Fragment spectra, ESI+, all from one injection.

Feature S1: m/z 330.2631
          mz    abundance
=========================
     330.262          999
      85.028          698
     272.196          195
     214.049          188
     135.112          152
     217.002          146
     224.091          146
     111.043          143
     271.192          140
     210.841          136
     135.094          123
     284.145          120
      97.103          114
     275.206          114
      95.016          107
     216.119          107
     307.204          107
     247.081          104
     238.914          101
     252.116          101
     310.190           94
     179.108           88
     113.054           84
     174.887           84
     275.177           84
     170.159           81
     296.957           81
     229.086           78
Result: Composition C18H36NO4+; not identified further. This scan alone may not settle the call. tR 6.0 min.

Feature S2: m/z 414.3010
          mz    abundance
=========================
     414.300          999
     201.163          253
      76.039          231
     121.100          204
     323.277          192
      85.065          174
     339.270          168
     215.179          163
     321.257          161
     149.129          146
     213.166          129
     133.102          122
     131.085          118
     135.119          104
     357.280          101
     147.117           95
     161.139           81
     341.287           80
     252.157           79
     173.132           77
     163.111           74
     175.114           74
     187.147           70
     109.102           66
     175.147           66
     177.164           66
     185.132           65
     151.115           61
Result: Composition C26H40NO3+; not identified further. May be an in-source fragment. tR 6.2 min.

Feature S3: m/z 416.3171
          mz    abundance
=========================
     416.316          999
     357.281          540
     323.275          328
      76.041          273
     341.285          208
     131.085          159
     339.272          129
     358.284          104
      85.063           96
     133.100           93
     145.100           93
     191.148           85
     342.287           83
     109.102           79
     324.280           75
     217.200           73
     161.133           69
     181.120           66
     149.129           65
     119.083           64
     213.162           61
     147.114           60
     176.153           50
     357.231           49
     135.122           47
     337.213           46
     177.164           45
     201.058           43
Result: Composition C26H42NO3+; not identified further. This scan alone may not settle the call. tR 6.1 min.

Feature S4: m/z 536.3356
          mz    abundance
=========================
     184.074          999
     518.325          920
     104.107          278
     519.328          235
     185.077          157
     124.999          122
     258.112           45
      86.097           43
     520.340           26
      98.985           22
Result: Likely formula C26H50NO8P ([M+H]+, ion C26H51NO8P+). tR 6.1 min.
Peak assignments: 518.325: C26H49NO7P+; 258.112: C15H16NO3+; 124.999: C2H6O4P+; 104.107: C5H14NO+; 86.097: C5H12N+

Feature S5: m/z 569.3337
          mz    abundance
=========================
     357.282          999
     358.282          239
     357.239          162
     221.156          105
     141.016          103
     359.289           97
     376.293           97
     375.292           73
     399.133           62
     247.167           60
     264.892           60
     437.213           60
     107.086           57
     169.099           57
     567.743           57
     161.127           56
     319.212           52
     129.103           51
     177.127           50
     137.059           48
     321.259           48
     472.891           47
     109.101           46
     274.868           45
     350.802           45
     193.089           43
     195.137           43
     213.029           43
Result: Tentative composition C30H49O10+. tR 6.1 min.

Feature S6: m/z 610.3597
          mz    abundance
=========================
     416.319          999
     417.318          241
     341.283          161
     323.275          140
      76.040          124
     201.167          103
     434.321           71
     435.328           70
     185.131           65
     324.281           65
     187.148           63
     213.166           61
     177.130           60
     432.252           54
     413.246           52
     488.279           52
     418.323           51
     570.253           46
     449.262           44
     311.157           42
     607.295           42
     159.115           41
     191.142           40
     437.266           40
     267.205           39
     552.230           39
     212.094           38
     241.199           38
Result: Tentative composition C32H52NO10+. tR 6.1 min.

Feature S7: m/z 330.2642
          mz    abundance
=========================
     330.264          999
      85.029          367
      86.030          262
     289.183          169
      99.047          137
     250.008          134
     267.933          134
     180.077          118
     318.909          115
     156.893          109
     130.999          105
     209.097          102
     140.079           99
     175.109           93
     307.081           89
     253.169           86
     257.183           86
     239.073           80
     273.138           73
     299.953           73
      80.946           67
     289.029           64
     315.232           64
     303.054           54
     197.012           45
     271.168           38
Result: Tentative composition C18H36NO4+. tR 6.1 min.

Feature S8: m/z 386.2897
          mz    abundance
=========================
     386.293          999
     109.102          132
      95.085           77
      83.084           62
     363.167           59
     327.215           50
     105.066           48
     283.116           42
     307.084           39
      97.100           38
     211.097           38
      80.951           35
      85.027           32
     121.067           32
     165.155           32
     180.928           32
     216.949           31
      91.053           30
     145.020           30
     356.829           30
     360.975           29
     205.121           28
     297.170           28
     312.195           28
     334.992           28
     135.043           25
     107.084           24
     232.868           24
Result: Neutral losses: C3H9N to 327.215. Fragments with one fitting formula: 105.066 C3H9N2O2+. tR 6.2 min.

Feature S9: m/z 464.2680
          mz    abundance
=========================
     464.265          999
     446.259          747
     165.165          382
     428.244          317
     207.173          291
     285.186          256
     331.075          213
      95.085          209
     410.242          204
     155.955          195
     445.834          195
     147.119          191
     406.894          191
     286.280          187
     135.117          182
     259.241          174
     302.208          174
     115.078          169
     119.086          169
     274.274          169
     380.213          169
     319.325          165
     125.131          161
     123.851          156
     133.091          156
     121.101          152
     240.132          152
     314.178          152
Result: Fragments with one fitting formula: 135.117 C10H15+, 121.101 C9H13+, 119.086 C9H11+, 95.085 C7H11+. tR 6.0 min.

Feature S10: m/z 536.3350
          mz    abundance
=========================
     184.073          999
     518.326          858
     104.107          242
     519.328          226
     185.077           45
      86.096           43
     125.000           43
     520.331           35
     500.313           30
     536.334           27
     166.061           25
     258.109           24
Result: Likely formula C26H50NO8P ([M+H]+, ion C26H51NO8P+). Likely class: Glycerophospholipids. tR 6.1 min.
Peak assignments: 536.334: C26H51NO8P+ (precursor); 125.000: C2H6O4P+; 104.107: C5H14NO+; 86.096: C5H12N+

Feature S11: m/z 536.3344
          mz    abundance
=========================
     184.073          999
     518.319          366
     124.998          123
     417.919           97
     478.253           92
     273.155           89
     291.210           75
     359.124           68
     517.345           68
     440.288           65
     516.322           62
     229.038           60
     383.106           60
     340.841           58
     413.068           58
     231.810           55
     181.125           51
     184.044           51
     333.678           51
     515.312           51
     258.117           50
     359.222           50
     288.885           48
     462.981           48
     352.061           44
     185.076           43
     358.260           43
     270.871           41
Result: Likely formula C26H50NO8P ([M+H]+, ion C26H51NO8P+). tR 6.1 min.
Peak assignments: 291.210: C22H27+

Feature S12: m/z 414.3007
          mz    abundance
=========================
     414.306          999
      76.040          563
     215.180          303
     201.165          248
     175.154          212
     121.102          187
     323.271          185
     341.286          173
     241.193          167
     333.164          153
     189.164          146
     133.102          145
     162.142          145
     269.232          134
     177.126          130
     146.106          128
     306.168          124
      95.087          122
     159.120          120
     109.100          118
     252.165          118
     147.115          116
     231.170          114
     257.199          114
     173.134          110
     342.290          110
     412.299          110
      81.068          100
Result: Fragments with one fitting formula: 121.102 C9H13+, 76.040 C2H6NO2+. tR 6.2 min.

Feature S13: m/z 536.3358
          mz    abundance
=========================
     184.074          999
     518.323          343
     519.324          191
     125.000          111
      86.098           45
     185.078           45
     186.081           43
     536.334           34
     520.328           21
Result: A weak lead: PC 18:1, C26H50NO8P, [M+H]+. This scan alone may not settle the call. tR 6.0 min.
Peak assignments: 536.334: C26H51NO8P+ (precursor); 518.323: C26H49NO7P+; 125.000: C2H6O4P+

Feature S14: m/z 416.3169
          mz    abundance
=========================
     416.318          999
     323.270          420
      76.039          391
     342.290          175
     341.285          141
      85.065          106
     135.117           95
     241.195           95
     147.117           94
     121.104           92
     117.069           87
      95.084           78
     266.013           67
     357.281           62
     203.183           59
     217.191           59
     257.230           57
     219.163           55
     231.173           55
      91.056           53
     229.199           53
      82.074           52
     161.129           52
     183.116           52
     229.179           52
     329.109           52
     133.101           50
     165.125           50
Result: Tentative composition C26H42NO3+. May be an in-source fragment. tR 6.1 min.

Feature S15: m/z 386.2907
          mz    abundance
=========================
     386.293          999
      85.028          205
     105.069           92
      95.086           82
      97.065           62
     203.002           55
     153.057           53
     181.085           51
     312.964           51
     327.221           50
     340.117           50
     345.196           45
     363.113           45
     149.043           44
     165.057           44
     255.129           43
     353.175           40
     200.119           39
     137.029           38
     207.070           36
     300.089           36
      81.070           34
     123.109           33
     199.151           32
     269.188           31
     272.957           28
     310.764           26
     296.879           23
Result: Fragments with one fitting formula: 97.065 C6H9O+, 95.086 C7H11+, 81.070 C6H9+. tR 6.1 min.

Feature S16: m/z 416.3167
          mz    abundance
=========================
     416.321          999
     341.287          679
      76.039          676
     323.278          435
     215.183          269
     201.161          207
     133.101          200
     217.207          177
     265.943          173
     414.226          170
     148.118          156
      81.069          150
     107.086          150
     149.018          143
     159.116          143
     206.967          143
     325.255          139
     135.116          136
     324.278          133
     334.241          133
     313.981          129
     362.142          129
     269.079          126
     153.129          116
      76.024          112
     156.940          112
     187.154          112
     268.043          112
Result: Fragments with one fitting formula: 159.116 C12H15+, 135.116 C10H15+, 133.101 C10H13+, 76.039 C2H6NO2+. tR 6.1 min.

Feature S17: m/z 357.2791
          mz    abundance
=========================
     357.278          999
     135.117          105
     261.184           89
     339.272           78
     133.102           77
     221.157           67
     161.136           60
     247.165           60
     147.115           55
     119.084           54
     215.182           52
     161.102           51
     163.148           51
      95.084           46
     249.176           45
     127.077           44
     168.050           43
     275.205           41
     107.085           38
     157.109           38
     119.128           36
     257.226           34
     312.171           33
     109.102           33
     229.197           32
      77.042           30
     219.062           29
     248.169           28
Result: Composition C24H37O2+; not identified further. tR 6.1 min.

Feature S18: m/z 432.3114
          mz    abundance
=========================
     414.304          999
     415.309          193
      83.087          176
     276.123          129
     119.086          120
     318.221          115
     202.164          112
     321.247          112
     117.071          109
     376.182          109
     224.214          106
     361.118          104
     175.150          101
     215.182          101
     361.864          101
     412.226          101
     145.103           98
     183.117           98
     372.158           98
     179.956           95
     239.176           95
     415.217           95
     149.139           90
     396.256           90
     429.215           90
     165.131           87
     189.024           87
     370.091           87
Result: Tentative composition C26H42NO4+. tR 6.2 min.

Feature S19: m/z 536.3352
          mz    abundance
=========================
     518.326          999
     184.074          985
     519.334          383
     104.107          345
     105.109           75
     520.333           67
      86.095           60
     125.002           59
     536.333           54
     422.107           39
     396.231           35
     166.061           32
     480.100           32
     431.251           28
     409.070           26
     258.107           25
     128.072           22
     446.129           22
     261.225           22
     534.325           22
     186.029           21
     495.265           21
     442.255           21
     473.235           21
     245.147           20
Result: Tentative composition C26H51NO8P+. tR 6.2 min.

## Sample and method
Organism: Homo sapiens
Mass spectrometer: maXis 4G
Preparation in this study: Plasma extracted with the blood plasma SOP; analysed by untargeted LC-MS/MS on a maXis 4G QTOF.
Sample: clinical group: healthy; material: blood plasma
Study: Nobel twin study blood plasma
MassIVE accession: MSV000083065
